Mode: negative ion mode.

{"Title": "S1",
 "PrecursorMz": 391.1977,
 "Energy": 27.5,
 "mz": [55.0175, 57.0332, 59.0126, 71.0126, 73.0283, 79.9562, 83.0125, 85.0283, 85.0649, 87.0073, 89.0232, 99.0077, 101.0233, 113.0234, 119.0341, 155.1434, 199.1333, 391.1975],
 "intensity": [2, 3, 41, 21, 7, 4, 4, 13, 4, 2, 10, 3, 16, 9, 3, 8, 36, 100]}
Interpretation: Peaks explained: 199.1333 C11H19O3-, 155.1434 C10H19O-, 119.0341 C4H7O4-. C18H31O9-; most likely C18H32O9 as [M-H]-. No structure assigned.

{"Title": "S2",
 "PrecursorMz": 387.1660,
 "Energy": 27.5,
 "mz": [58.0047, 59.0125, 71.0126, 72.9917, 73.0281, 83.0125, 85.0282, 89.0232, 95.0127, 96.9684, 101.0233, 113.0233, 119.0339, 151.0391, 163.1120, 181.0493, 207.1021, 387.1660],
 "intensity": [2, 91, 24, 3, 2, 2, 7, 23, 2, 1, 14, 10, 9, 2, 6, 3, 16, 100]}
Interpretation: Tentative composition C18H27O9-. This spectrum alone may not be enough to confirm it.

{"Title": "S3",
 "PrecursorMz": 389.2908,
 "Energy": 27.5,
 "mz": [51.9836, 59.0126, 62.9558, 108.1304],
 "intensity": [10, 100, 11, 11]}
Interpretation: C21H41O6-; most likely C21H42O6 as [M-H]-. No structure assigned.

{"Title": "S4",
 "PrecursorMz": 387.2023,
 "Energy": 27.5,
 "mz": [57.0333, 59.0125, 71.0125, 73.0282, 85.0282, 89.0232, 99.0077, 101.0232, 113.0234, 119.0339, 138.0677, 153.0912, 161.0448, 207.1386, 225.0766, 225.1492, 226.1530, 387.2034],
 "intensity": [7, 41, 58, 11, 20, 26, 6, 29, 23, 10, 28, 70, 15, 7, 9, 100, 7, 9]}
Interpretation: Tentative composition C19H31O8-. This spectrum alone may not be enough to confirm it.

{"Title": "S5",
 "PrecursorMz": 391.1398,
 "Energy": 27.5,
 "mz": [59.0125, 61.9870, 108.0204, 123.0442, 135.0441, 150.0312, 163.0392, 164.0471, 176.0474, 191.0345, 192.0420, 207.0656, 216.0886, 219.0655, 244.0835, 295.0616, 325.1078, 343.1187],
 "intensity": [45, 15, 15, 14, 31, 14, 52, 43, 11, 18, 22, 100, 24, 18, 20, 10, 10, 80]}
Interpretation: By mass alone: 150.0312 C6H4N3O2-, 108.0204 C4H2N3O-.

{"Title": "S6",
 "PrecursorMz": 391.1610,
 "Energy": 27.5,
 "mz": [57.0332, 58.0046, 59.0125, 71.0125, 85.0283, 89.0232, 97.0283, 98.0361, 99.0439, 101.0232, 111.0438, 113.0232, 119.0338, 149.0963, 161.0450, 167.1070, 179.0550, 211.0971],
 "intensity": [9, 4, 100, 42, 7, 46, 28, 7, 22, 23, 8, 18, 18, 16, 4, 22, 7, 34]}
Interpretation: Mass differences fit C6H12O6 to 211.0971. By mass alone: 98.0361 C3H4N3O-.

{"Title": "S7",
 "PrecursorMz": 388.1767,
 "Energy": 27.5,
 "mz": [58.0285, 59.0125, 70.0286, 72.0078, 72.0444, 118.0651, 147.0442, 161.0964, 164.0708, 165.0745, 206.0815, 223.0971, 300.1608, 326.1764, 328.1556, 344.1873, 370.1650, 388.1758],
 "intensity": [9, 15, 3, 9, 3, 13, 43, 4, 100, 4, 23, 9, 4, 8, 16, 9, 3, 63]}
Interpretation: Mass differences fit C2H4O2 to 328.1556.

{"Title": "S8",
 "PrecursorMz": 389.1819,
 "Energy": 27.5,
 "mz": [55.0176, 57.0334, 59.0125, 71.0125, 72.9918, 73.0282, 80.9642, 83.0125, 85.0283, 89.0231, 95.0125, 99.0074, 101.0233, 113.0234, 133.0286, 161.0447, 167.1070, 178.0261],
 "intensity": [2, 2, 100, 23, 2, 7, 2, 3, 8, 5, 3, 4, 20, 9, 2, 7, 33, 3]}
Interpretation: Tentative composition C18H29O9-. This spectrum alone may not be enough to confirm it.

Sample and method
Organism listed for the study: Indigofera bungeana
Acquired on: Q Exactive
Data set: Reference metabolome of Indigofera bungeana, several tissues, redundant spectra removed
